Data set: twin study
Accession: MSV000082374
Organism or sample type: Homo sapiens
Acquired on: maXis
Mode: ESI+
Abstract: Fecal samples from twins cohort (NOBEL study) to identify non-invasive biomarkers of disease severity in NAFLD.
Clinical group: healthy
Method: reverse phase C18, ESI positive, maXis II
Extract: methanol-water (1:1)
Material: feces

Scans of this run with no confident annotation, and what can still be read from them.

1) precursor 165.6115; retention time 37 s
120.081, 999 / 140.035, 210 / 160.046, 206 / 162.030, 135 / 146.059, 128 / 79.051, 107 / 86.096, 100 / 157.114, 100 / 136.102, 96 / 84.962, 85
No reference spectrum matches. No formula scored well.

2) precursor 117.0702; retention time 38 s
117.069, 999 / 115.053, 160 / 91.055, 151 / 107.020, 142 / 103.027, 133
Ion formula C9H9+; adduct and structure open. May be an in-source fragment.

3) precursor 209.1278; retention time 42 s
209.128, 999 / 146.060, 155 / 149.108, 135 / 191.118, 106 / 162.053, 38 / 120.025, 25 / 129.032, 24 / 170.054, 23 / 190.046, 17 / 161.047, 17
Best ion formula, uncertain: C11H17N2O2+.
Annotated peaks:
- 209.128 precursor
- 191.118 C11H15N2O+
- 149.108 C9H13N2+
- 146.060 C9H8NO+
